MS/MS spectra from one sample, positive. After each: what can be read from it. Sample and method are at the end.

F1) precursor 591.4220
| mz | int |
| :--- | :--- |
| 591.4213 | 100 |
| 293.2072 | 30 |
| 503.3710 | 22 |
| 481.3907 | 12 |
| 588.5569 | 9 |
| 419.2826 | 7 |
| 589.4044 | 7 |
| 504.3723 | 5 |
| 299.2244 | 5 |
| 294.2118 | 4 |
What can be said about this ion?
Best ion formula, uncertain: C33H60NaO7+. A better scan would help confirm this. Confidence 0.71. RT = 10.4 min.
Peak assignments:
  m/z 591.4213 C33H60NaO7+ (precursor)
  m/z 293.2072 C16H30NaO3+

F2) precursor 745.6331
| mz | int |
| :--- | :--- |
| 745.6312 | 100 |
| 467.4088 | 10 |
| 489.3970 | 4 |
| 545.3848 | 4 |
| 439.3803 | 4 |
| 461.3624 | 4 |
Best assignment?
Best ion formula, uncertain: C45H86NaO6+. RT = 10.5 min

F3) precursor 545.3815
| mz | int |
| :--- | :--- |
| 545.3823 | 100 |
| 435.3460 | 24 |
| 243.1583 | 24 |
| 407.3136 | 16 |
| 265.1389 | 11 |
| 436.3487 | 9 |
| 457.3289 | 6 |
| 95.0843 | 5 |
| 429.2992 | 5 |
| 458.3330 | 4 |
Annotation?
Best ion formula, uncertain: C31H54NaO6+. RT = 10.5 min.
Peak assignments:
  m/z 545.3823 C31H54NaO6+ (precursor)
  m/z 435.3460 C27H47O4+
  m/z 243.1583 C13H23O4+
  m/z 95.0843 C7H11+

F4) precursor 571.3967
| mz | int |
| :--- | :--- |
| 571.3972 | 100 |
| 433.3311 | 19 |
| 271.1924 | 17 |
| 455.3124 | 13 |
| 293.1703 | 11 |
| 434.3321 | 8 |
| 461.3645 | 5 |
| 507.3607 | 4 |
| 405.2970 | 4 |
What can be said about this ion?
Best ion formula, uncertain: C33H56NaO6+. RT = 10.6 min.
Peak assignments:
  m/z 571.3972 C33H56NaO6+ (precursor)
  m/z 455.3124 C27H44NaO4+
  m/z 433.3311 C27H45O4+
  m/z 293.1703 C15H26NaO4+

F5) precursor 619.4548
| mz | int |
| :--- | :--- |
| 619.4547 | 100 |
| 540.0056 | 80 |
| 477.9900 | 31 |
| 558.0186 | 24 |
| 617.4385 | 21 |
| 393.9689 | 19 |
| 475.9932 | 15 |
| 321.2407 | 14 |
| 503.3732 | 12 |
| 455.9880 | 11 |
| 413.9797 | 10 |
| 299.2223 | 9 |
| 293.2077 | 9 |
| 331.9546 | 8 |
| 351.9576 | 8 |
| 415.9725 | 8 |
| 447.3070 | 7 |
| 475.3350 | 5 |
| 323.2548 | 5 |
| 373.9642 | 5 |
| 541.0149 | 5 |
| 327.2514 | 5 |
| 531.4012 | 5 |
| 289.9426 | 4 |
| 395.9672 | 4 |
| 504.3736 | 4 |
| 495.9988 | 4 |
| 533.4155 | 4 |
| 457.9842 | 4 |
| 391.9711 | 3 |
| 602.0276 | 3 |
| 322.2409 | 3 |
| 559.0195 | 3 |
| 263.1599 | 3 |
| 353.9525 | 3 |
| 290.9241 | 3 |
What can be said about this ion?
Best ion formula, uncertain: C35H64NaO7+. Much of the strong signal is not assigned to this ion. RT = 10.6 min

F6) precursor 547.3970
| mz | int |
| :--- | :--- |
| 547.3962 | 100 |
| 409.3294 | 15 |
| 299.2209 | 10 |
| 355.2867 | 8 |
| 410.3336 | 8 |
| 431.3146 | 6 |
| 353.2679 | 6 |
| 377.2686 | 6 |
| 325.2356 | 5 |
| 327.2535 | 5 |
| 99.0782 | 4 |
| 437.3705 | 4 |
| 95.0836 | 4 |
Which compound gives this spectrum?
Best ion formula, uncertain: C31H56NaO6+. RT = 10.8 min.
Peak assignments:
  m/z 547.3962 C31H56NaO6+ (precursor)
  m/z 377.2686 C23H37O4+
  m/z 353.2679 C21H37O4+
  m/z 327.2535 C19H35O4+
  m/z 299.2209 C17H31O4+

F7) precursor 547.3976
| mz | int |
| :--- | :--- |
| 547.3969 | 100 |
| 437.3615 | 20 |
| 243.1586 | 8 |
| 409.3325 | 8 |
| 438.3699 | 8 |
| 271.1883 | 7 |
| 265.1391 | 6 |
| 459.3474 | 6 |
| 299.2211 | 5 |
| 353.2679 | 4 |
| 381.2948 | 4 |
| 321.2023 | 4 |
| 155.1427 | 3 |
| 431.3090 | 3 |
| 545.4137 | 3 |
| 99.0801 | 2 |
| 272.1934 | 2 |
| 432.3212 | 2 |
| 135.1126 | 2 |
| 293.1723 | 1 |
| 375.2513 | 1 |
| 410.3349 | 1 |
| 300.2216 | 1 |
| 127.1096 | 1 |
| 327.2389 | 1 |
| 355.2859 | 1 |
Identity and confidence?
Best ion formula, uncertain: C31H56NaO6+. RT = 10.8 min.
Peak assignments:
  m/z 547.3969 C31H56NaO6+ (precursor)
  m/z 459.3474 C29H47O4+
  m/z 437.3615 C27H49O4+
  m/z 381.2948 C21H42NaO4+
  m/z 375.2513 C21H36NaO4+
  m/z 353.2679 C21H37O4+
  m/z 321.2023 C17H30NaO4+
  m/z 299.2211 C17H31O4+
  m/z 293.1723 C15H26NaO4+
  m/z 265.1391 C13H22NaO4+
  m/z 243.1586 C13H23O4+
  m/z 155.1427 C10H19O+
  m/z 99.0801 C6H11O+

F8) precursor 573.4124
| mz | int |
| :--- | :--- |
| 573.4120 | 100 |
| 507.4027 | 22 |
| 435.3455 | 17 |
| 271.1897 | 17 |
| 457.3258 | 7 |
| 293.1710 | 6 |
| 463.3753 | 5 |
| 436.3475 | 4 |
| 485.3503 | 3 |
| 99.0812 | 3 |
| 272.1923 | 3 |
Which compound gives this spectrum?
Best ion formula, uncertain: C33H58NaO6+. RT = 10.9 min.
Peak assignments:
  m/z 573.4120 C33H58NaO6+ (precursor)
  m/z 457.3258 C27H46NaO4+
  m/z 293.1710 C15H26NaO4+
  m/z 271.1897 C15H27O4+

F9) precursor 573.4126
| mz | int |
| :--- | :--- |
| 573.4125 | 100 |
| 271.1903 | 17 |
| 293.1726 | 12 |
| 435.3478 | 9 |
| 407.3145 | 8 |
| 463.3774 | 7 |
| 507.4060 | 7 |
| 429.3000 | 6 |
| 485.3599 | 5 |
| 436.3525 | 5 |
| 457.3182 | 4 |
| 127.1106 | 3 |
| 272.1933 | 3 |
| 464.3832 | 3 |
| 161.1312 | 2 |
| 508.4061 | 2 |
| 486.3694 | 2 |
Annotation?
Best ion formula, uncertain: C33H58NaO6+. RT = 10.9 min.
Peak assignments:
  m/z 573.4125 C33H58NaO6+ (precursor)
  m/z 486.3694 C31H50O4+•
  m/z 463.3774 C29H51O4+
  m/z 435.3478 C27H47O4+
  m/z 407.3145 C25H43O4+
  m/z 271.1903 C15H27O4+
  m/z 161.1312 C12H17+
  m/z 127.1106 C8H15O+

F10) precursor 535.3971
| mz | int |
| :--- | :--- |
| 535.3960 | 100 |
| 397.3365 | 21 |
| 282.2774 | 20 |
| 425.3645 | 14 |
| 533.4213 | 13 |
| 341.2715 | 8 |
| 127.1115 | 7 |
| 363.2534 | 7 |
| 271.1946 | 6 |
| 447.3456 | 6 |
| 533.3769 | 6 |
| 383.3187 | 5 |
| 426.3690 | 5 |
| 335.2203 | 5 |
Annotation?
Composition C30H56NaO6+; not identified further. A better scan would help confirm this. RT = 10.9 min

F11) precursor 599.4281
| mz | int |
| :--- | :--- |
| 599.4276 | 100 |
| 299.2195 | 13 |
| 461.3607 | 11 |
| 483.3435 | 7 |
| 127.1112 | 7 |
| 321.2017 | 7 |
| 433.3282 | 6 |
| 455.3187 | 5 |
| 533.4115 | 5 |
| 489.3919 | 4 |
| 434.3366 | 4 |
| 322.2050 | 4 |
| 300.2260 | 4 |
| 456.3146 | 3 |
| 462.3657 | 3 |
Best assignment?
Best ion formula, uncertain: C35H60NaO6+. RT = 10.9 min.
Peak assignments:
  m/z 599.4276 C35H60NaO6+ (precursor)
  m/z 483.3435 C29H48NaO4+
  m/z 321.2017 C17H30NaO4+
  m/z 127.1112 C8H15O+

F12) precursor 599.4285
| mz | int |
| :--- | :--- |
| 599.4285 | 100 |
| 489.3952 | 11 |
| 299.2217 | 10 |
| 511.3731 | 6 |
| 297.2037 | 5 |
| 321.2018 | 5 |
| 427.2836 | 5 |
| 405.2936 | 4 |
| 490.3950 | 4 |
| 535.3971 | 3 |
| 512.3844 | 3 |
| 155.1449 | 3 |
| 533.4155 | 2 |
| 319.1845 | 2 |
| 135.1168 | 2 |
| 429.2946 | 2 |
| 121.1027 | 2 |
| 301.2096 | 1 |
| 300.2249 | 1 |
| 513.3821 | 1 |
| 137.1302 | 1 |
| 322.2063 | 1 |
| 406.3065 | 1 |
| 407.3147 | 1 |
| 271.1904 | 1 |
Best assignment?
Composition C35H60NaO6+; not identified further. Confidence 0.99. RT = 11.0 min.
Peak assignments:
  m/z 599.4285 C35H60NaO6+ (precursor)
  m/z 533.4155 C31H58NaO5+
  m/z 511.3731 C31H52NaO4+
  m/z 429.2946 C25H42NaO4+
  m/z 407.3147 C25H43O4+
  m/z 406.3065 C25H42O4+•
  m/z 321.2018 C17H30NaO4+
  m/z 299.2217 C17H31O4+
  m/z 271.1904 C15H27O4+
  m/z 135.1168 C10H15+

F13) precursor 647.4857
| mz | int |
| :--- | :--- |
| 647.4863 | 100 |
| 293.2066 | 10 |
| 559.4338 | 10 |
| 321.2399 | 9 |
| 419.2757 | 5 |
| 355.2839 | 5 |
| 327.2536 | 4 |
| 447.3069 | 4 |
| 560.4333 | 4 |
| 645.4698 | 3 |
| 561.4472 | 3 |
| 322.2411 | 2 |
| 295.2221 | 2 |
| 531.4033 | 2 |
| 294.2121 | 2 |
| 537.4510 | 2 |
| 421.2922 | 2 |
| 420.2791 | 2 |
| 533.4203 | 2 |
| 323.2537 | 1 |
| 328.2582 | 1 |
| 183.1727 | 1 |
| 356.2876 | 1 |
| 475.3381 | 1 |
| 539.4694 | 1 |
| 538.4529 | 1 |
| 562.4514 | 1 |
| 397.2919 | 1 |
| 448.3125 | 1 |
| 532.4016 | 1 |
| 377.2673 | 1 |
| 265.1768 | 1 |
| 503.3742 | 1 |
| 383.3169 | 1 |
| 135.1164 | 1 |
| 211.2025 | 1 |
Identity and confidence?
Best ion formula, uncertain: C37H68NaO7+. RT = 11.1 min.
Peak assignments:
  m/z 647.4863 C37H68NaO7+ (precursor)
  m/z 537.4510 C33H61O5+
  m/z 533.4203 C33H57O5+
  m/z 531.4033 C31H56NaO5+
  m/z 475.3381 C27H48NaO5+
  m/z 447.3069 C25H44NaO5+
  m/z 419.2757 C23H40NaO5+
  m/z 377.2673 C23H37O4+
  m/z 355.2839 C21H39O4+
  m/z 327.2536 C19H35O4+
  m/z 323.2537 C18H36NaO3+
  m/z 321.2399 C18H34NaO3+
  m/z 295.2221 C16H32NaO3+
  m/z 293.2066 C16H30NaO3+
  m/z 265.1768 C14H26NaO3+
  m/z 135.1164 C10H15+

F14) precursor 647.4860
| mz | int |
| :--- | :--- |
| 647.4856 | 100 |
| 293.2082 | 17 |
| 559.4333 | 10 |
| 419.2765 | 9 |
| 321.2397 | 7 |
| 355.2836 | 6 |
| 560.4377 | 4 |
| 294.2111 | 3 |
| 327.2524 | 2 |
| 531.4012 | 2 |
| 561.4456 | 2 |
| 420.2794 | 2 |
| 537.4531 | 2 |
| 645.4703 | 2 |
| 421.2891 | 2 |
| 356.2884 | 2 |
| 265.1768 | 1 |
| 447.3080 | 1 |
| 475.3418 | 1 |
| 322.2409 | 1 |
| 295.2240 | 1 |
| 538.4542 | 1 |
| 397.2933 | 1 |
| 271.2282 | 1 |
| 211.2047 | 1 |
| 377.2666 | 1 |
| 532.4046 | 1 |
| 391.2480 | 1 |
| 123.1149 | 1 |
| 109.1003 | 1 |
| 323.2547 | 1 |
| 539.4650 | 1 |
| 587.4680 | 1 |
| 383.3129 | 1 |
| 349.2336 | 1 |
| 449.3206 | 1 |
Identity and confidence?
Best ion formula, uncertain: C37H68NaO7+. RT = 11.1 min.
Peak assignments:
  m/z 647.4856 C37H68NaO7+ (precursor)
  m/z 561.4456 C33H62NaO5+
  m/z 531.4012 C31H56NaO5+
  m/z 447.3080 C25H44NaO5+
  m/z 419.2765 C23H40NaO5+
  m/z 355.2836 C21H39O4+
  m/z 327.2524 C19H35O4+
  m/z 321.2397 C18H34NaO3+
  m/z 295.2240 C16H32NaO3+
  m/z 293.2082 C16H30NaO3+
  m/z 265.1768 C14H26NaO3+
  m/z 211.2047 C14H27O+

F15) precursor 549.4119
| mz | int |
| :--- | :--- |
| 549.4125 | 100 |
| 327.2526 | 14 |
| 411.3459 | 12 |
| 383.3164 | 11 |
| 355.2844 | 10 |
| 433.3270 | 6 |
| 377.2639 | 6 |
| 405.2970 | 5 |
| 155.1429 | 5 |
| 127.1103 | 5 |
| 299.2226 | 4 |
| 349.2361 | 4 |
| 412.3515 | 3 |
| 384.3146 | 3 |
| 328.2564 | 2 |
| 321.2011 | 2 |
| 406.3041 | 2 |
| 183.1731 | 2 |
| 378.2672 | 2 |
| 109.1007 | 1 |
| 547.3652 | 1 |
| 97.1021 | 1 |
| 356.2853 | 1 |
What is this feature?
Best ion formula, uncertain: C31H58NaO6+. RT = 11.1 min.
Peak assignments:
  m/z 549.4125 C31H58NaO6+ (precursor)
  m/z 433.3270 C25H46NaO4+
  m/z 411.3459 C25H47O4+
  m/z 405.2970 C23H42NaO4+
  m/z 383.3164 C23H43O4+
  m/z 377.2639 C21H38NaO4+
  m/z 355.2844 C21H39O4+
  m/z 327.2526 C19H35O4+
  m/z 183.1731 C12H23O+
  m/z 155.1429 C10H19O+
  m/z 109.1007 C8H13+

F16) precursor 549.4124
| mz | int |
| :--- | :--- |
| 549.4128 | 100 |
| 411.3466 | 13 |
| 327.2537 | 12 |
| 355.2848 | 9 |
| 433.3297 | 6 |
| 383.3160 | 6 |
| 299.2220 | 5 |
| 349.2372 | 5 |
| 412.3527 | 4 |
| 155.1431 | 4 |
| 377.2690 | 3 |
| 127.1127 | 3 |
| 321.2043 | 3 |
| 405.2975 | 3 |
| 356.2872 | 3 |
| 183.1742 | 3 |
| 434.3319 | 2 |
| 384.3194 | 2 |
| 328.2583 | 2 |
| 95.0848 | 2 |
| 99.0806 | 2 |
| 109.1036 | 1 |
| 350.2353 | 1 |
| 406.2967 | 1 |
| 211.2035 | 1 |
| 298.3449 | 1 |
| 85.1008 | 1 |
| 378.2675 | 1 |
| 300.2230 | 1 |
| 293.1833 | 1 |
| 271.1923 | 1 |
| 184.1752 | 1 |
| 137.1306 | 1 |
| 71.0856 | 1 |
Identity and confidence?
Best ion formula, uncertain: C31H58NaO6+. RT = 11.1 min.
Peak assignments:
  m/z 549.4128 C31H58NaO6+ (precursor)
  m/z 433.3297 C25H46NaO4+
  m/z 411.3466 C25H47O4+
  m/z 405.2975 C23H42NaO4+
  m/z 383.3160 C23H43O4+
  m/z 355.2848 C21H39O4+
  m/z 327.2537 C19H35O4+
  m/z 321.2043 C17H30NaO4+
  m/z 299.2220 C17H31O4+
  m/z 183.1742 C12H23O+
  m/z 155.1431 C10H19O+
  m/z 99.0806 C6H11O+
  m/z 95.0848 C7H11+
  m/z 85.1008 C6H13+
  m/z 71.0856 C5H11+

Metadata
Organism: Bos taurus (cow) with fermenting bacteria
Mass spectrometer: maXis
Brand: Horizon
Material: organic milk
Method: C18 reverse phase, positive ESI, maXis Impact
Extract: ethanol-water (9:1)
Study: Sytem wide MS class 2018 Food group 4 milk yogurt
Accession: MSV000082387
